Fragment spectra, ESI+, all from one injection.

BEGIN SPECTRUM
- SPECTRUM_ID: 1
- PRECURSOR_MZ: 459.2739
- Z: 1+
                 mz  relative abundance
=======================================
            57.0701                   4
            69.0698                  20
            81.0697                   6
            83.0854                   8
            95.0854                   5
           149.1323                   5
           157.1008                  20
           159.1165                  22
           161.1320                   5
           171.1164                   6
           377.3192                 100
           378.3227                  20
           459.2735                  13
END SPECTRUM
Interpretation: By mass alone: 171.1164 C13H15+, 161.1320 C12H17+, 159.1165 C12H15+, 157.1008 C12H13+, 95.0854 C7H11+, 83.0854 C6H11+, 81.0697 C6H9+, 69.0698 C5H9+. Ranked ion formulas (unconfirmed): C28H43OS2+ (score 0.11, explains 83%). RT 8.9 min.

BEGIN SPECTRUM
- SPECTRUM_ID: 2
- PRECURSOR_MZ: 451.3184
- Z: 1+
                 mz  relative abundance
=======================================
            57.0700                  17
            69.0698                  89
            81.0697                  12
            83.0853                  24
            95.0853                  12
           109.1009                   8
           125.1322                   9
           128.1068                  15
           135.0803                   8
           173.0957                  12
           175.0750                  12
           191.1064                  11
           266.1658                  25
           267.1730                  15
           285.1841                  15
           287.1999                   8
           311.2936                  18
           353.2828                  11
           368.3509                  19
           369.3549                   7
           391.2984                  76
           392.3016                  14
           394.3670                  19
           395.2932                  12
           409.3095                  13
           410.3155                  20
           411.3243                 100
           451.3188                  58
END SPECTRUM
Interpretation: Ion formula probably C30H43O3+. RT 8.9 min.
Assigned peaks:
  m/z 451.3188 precursor
  m/z 409.3095 C28H41O2+
  m/z 395.2932 C27H39O2+
  m/z 391.2984 C28H39O+
  m/z 353.2828 C25H37O+
  m/z 287.1999 C19H27O2+
  m/z 285.1841 C19H25O2+
  m/z 267.1730 C19H23O+
  m/z 266.1658 C19H22O+•
  m/z 191.1064 C12H15O2+
  m/z 175.0750 C11H11O2+
  m/z 173.0957 C12H13O+
  m/z 135.0803 C9H11O+
  m/z 125.1322 C9H17+
  m/z 109.1009 C8H13+
  m/z 95.0853 C7H11+
  m/z 83.0853 C6H11+
  m/z 81.0697 C6H9+
  m/z 69.0698 C5H9+
  m/z 57.0700 C4H9+

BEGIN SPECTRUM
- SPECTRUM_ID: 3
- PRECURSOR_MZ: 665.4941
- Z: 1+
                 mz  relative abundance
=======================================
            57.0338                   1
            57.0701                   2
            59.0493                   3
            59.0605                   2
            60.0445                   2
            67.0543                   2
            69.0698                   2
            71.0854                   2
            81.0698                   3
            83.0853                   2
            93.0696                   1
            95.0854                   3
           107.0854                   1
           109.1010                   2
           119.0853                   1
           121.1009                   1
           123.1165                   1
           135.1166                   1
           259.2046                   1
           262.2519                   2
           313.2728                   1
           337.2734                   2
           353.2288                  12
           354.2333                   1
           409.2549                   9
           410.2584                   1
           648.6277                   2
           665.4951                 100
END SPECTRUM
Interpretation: Ion formula probably C37H70NaO8+. RT 8.9 min.
Assigned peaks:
  m/z 665.4951 precursor
  m/z 409.2549 C21H38NaO6+
  m/z 353.2288 C18H34NaO5+
  m/z 337.2734 C21H37O3+
  m/z 313.2728 C19H37O3+
  m/z 259.2046 C18H27O+
  m/z 135.1166 C10H15+
  m/z 123.1165 C9H15+
  m/z 121.1009 C9H13+
  m/z 119.0853 C9H11+
  m/z 109.1010 C8H13+
  m/z 107.0854 C8H11+
  m/z 95.0854 C7H11+
  m/z 93.0696 C7H9+
  m/z 83.0853 C6H11+
  m/z 81.0698 C6H9+
  m/z 71.0854 C5H11+
  m/z 69.0698 C5H9+
  m/z 67.0543 C5H7+
  m/z 59.0493 C3H7O+
  m/z 57.0701 C4H9+
  m/z 57.0338 C3H5O+

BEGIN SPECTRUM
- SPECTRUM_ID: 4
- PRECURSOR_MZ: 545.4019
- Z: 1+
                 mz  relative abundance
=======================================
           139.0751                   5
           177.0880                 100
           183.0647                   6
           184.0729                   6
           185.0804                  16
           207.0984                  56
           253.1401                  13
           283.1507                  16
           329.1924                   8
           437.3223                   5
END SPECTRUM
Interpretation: Not annotated. RT 8.9 min.

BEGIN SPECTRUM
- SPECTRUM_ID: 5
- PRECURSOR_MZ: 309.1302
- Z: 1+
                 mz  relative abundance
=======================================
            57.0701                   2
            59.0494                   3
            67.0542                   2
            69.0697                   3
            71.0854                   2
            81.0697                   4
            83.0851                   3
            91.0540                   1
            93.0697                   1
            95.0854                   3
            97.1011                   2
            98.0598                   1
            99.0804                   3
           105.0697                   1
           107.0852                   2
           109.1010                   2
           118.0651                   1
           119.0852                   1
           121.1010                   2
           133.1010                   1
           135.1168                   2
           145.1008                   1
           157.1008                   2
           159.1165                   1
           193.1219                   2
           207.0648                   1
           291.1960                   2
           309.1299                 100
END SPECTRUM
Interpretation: Likely formula C14H22O6 ([M+Na]+, ion C14H22NaO6+). RT 8.9 min.
Assigned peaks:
  m/z 309.1299 precursor
  m/z 207.0648 C11H11O4+
  m/z 193.1219 C12H17O2+
  m/z 159.1165 C12H15+
  m/z 157.1008 C12H13+
  m/z 145.1008 C11H13+
  m/z 135.1168 C10H15+
  m/z 133.1010 C10H13+
  m/z 121.1010 C9H13+
  m/z 119.0852 C9H11+
  m/z 109.1010 C8H13+
  m/z 107.0852 C8H11+
  m/z 105.0697 C8H9+
  m/z 99.0804 C6H11O+
  m/z 97.1011 C7H13+
  m/z 95.0854 C7H11+
  m/z 93.0697 C7H9+
  m/z 91.0540 C7H7+
  m/z 83.0851 C6H11+
  m/z 81.0697 C6H9+
  m/z 71.0854 C5H11+
  m/z 69.0697 C5H9+
  m/z 67.0542 C5H7+
  m/z 59.0494 C3H7O+
  m/z 57.0701 C4H9+

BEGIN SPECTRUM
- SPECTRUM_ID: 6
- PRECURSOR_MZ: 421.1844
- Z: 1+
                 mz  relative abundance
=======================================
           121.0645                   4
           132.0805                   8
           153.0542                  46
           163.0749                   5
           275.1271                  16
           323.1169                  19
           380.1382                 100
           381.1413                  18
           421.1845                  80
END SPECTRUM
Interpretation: Likely formula C22H28O8 ([M+H]+, ion C22H29O8+). RT 8.9 min.

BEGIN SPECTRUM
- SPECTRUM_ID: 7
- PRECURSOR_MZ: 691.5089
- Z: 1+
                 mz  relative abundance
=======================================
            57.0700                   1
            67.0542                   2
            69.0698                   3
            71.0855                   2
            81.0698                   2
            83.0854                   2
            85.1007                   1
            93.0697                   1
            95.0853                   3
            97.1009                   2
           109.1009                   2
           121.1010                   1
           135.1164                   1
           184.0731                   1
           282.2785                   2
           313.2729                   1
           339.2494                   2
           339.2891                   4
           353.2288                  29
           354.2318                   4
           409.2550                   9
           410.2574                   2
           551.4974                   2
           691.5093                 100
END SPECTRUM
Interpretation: By mass alone: 109.1009 C8H13+, 97.1009 C7H13+, 95.0853 C7H11+, 83.0854 C6H11+, 81.0698 C6H9+, 71.0855 C5H11+, 69.0698 C5H9+, 67.0542 C5H7+, 57.0700 C4H9+. RT 9.0 min.

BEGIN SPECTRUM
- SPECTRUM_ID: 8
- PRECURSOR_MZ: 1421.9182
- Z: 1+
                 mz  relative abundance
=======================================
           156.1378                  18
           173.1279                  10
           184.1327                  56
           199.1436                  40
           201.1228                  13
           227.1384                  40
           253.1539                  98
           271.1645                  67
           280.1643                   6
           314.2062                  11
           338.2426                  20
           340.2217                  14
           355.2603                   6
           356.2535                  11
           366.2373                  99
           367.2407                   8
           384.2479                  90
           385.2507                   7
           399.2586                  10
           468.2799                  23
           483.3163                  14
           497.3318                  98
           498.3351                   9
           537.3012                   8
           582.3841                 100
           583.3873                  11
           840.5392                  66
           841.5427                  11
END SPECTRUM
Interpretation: By mass alone: 173.1279 C8H17N2O2+, 156.1378 C9H18NO+. RT 9.0 min.

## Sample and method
Source given for the study: Alternaria
Instrument: Q Exactive
Preparation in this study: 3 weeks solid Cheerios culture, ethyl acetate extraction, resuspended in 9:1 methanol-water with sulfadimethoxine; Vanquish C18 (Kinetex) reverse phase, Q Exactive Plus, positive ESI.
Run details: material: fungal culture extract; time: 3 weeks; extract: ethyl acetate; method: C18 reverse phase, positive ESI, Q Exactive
Study: Chemical and Genetic Fungal Diversity
MassIVE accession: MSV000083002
